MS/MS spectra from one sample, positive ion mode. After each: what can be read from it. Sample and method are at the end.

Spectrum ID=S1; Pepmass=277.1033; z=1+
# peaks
72.0809 ... 84 (C4H10N+)
81.0337 ... 302 (C5H5O+)
84.0445 ... 939 (C4H6NO+)
84.0810 ... 944 (C5H10N+)
86.0966 ... 328 (C5H12N+)
88.0395 ... 102 (C3H6NO2+)
96.0447 ... 75 (C5H6NO+)
98.0599 ... 87 (C5H8NO+)
99.0442 ... 81 (C5H7O2+)
102.0550 ... 312 (C4H8NO2+)
126.0549 ... 262 (C6H8NO2+)
127.0387 ... 83 (C6H7O3+)
130.0500 ... 794 (C5H8NO3+)
130.0863 ... 323 (C6H12NO2+)
138.0552 ... 445 (C7H8NO2+)
144.0654 ... 129 (C6H10NO3+)
144.1024 ... 93 (C7H14NO2+)
148.0604 ... 647 (C5H10NO4+)
161.0924 ... 97 (C6H13N2O3+)
163.0616 ... 1000
168.0661 ... 236 (C8H10NO3+)
214.0712 ... 78 (C9H12NO5+ (loss of CH5NO2))
230.1390 ... 259
231.1358 ... 97
258.1084 ... 94
258.1342 ... 234
259.1304 ... 120
277.1022 ... 271 (C10H17N2O7+ precursor)
$$$$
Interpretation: Composition C10H17N2O7+; not identified further. RT 21 s.

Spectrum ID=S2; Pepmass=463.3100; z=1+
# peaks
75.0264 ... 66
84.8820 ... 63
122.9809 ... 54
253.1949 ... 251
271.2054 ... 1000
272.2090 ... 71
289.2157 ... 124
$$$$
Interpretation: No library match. Formula candidates: C25H43N4O2S+ 0.09. RT 305 s.

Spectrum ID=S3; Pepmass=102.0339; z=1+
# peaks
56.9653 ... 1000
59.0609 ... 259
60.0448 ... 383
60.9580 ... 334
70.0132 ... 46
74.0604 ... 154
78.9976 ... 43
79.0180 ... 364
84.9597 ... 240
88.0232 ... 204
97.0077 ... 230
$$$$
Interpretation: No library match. Formula: undetermined. RT 298 s.

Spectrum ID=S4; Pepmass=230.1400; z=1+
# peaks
65.9104 ... 57
104.9621 ... 74
148.0871 ... 311 (C8H10N3+ (loss of C4H6N2))
230.1409 ... 1000 (C12H16N5+ precursor)
$$$$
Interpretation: Ion C12H16N5+, likely [M+H]+ of C12H15N5; structure open. RT 543 s.

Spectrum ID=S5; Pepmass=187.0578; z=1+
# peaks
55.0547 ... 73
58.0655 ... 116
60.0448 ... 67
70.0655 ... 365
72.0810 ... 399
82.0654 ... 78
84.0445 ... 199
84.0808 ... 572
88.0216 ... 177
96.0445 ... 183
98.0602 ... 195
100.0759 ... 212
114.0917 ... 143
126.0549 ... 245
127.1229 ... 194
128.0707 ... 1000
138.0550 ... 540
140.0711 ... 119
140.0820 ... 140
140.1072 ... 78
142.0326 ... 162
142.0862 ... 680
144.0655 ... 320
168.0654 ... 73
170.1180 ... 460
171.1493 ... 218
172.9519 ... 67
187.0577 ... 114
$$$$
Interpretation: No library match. Formula: undetermined. By mass alone: 96.0445 C5H6NO+, 84.0445 C4H6NO+, 82.0654 C5H8N+, 55.0547 C4H7+. RT 20 s.

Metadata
Species: Rattus
Mass spectrometer: Q Exactive
Preparation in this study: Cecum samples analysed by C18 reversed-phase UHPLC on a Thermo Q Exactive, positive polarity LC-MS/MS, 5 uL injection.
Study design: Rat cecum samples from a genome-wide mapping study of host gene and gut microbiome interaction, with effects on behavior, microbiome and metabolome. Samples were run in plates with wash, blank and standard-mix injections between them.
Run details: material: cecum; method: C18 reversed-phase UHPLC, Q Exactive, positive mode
Title: SEED - Rat Cecum
